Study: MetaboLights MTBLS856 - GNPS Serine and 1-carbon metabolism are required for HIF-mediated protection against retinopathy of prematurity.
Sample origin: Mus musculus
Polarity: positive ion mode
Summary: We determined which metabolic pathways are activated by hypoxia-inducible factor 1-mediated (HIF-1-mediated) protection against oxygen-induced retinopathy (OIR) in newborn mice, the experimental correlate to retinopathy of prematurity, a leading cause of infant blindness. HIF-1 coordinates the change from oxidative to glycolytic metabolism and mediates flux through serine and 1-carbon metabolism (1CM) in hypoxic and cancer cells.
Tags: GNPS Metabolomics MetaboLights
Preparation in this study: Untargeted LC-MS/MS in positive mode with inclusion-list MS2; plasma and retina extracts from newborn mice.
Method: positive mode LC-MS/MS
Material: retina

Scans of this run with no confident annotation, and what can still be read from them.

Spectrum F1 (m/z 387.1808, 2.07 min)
[57.0701, 13] [C4H9+] [71.0492, 7] [C4H7O+] [71.0856, 5] [C5H11+] [83.0491, 10] [C5H7O+] [95.0856, 4] [C7H11+] [105.0699, 100] [C8H9+] [106.0732, 4] [175.0156, 42] [275.0681, 6] [331.1306, 6]
Annotation: Ion formula probably C22H27O6+.
Possible structures for C22H26O6 [M+H]+ (probability): Cc1ccc(C2OC3COC(c4ccc(C)cc4)OC3C(C(O)CO)O2)cc1: 49%; none of these: 51%

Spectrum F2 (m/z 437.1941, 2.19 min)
[217.2443, 7] [303.1202, 14] [C15H20NaO5+] [437.1937, 100] [C24H30NaO6+ (precursor)]
Annotation: Likely formula C24H30O6 ([M+Na]+, ion C24H30NaO6+). A better scan would help confirm this.
Possible structures for C24H30O6 [M+Na]+ (probability): Dimethyldibenzylidene sorbitol, Cc1ccc(C2OC3COC(c4ccc(C)c(C)c4)OC3C(C(O)CO)O2)cc1C: 21%; CCc1ccc(C2OC3COC(c4ccc(CC)cc4)OC3C(C(O)CO)O2)cc1: 5%; Cc1ccc(C2OC3COC(c4ccc(C)cc4C)OC3C(C(O)CO)O2)c(C)c1: 4%; Cc1ccc(C2OCC(C3OC(c4ccc(C)c(C)c4)OC3C(O)CO)O2)cc1C: 4%; none of these: 66%

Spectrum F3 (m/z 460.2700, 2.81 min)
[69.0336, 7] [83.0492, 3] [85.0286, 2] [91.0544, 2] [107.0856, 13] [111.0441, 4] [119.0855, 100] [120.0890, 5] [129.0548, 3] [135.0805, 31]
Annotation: Ranked ion formulas (unconfirmed): C26H38NO6+, score 0.89. Under C26H38NO6+: main product ions: 135.0805 C9H11O+, 119.0855 C9H11+, 107.0856 C8H11+, 69.0336 C4H5O+. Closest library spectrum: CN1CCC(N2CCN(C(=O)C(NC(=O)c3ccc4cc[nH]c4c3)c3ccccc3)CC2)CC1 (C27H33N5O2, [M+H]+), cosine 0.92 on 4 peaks; too weak to name it.

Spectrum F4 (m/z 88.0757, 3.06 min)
[70.0651, 36] [C4H8N+ loss of H2O] [72.9982, 3] [88.0757, 100] [C4H10NO+ (precursor)]
Annotation: Likely formula C4H9NO ([M+H]+, ion C4H10NO+). A better scan would help confirm this.
Possible structures for C4H9NO [M+H]+ (probability): 2-(1-Aziridinyl)ethanol, OCCN1CC1: 24%; 2-(methylamino)prop-2-en-1-ol, C=C(CO)NC: 5%; none of these: 71%

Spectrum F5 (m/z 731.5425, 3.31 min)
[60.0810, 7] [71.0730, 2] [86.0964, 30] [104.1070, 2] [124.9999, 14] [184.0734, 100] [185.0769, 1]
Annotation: The ion is C40H77NO8P+. Likely class: Glycerophospholipids. The selected precursor is its M+1 isotope peak.

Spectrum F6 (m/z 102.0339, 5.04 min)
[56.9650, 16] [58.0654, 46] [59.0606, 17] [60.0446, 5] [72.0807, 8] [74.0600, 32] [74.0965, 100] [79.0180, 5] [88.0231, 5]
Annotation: Formula: undetermined. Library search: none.

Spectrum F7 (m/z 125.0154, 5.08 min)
[69.0448, 2] [83.0602, 3] [84.0448, 1] [89.0385, 11] [C7H5+ loss of HCl] [90.0465, 1] [C7H6+•] [98.9996, 4] [C5H4Cl+ loss of C2H2] [125.0153, 100] [C7H6Cl+ (precursor)]
Annotation: Ion formula probably C7H6Cl+.
Possible structures (probability): 1-chlorohept-1-en-3,5-diyne, CC#CC#CC=CCl as [M+H]+: 7%; (2-chlorophenyl)methanol, OCc1ccccc1Cl as [M+H-H2O]+: 3%; none of these: 90%

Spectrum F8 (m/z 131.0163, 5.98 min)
[55.0181, 32] [C3H3O+ loss of C2H4OS] [58.9953, 86] [C2H3S+ loss of C3H4O2] [59.9669, 5] [61.0108, 60] [C2H5S+ loss of C3H2O2] [70.9950, 4] [C3H3S+ loss of C2H4O2] [85.0107, 85] [C4H5S+ loss of CH2O2] [86.9901, 16] [C3H3OS+ loss of C2H4O] [89.0057, 40] [C3H5OS+ loss of C2H2O] [103.0542, 100] [131.0163, 8] [C5H7O2S+ (precursor)]
Annotation: The ion is C5H7O2S+.
Possible structures for C5H6O2S [M+H]+ (probability): thiane-3,4-dione, O=C1CCSCC1=O: 24%; 2-methylthiolane-3,4-dione, CC1SCC(=O)C1=O: 24%; CC(=O)C(=O)C(C)=S (in silico): 4%; none of these: 48%

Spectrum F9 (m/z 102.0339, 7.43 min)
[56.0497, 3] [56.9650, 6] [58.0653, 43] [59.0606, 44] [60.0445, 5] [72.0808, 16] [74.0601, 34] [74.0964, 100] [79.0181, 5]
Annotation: Formula: undetermined. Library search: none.

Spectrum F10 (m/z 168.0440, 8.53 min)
[59.0481, 1] [84.9597, 8] [87.0791, 3] [108.0113, 16] [C2H6NO2S+ loss of CH4N2O] [108.9957, 1] [126.0219, 100] [C2H8NO3S+ loss of CH2N2] [151.0172, 24] [C3H7N2O3S+ loss of NH3] [168.0437, 74] [C3H10N3O3S+ (precursor)]
Annotation: [M+H]+ of C3H9N3O3S, probably 2-carbamimidamidoethanesulfonic acid, N=C(N)NCCS(=O)(=O)O. Likely class: Organic sulfonic acids and derivatives.
Possible structures for C3H9N3O3S [M+H]+ (probability): 2-carbamimidamidoethanesulfonic acid, N=C(N)NCCS(=O)(=O)O: 71%; none of these: 29%

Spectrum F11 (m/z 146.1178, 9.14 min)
[60.0810, 45] [C3H10N+ loss of C4H6O2] [87.0442, 100] [C4H7O2+ loss of C3H9N] [109.5035, 9] [109.5753, 5] [146.1175, 40] [C7H16NO2+ (precursor)]
Annotation: The ion is C7H16NO2+.
Possible structures for C7H16NO2 [M]+ (probability): Deoxycarnitine, C[N+](C)(C)CCCC(=O)O: 34%; Acetylcholine, CC(=O)OCC[N+](C)(C)C: 32%; none of these: 34%

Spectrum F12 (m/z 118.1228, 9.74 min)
[58.0654, 34] [C3H8N+ loss of C3H8O] [59.0732, 42] [72.0809, 32] [C4H10N+ loss of C2H6O] [74.0966, 9] [C4H12N+ loss of C2H4O] [74.1006, 2] [90.0372, 2] [91.0543, 3] [100.1121, 52] [C6H14N+ loss of H2O] [118.1227, 100] [C6H16NO+ (precursor)]
Annotation: [M+H]+ of C6H15NO, probably N,N-Diethylethanolamine, CCN(CC)CCO. Likely class: Organonitrogen compounds.
Possible structures for C6H15NO [M+H]+ (probability): N,N-Diethylethanolamine, CCN(CC)CCO: 85%; none of these: 15%

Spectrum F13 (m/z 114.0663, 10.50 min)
[68.0496, 1] [72.0443, 1] [C3H6NO+ loss of CH2N2] [72.9371, 4] [86.0714, 14] [C3H8N3+ loss of CO] [114.0662, 100] [C4H8N3O+ (precursor)]
Annotation: Likely formula C4H7N3O ([M+H]+, ion C4H8N3O+).
Possible structures (probability): Creatinine, CN1CC(=O)NC1=N as [M+H]+: 30%; Creatine, CN(CC(=O)O)C(=N)N as [M+H-H2O]+: 18%; Cc1[nH]c(N)nc1O as [M+H]+ (in silico): 6%; none of these: 46%

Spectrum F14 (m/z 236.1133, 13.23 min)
[57.0339, 40] [C3H5O+] [99.0442, 6] [C5H7O2+] [117.0541, 14] [C5H9O3+] [159.0652, 100] [C7H11O4+ loss of C2H7NO2] [160.0696, 5] [179.1064, 5]
Annotation: [M+NH4]+ of C9H14O6, probably triacetin, CC(=O)OCC(COC(C)=O)OC(C)=O.
Possible structures for C9H14O6 [M+NH4]+ (probability): triacetin, CC(=O)OCC(COC(C)=O)OC(C)=O: 79%; none of these: 21%

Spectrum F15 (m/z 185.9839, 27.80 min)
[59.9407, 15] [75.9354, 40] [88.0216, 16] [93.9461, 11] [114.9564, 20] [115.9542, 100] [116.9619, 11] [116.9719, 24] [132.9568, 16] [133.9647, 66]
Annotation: Reads as inorganic or metal-containing ion.
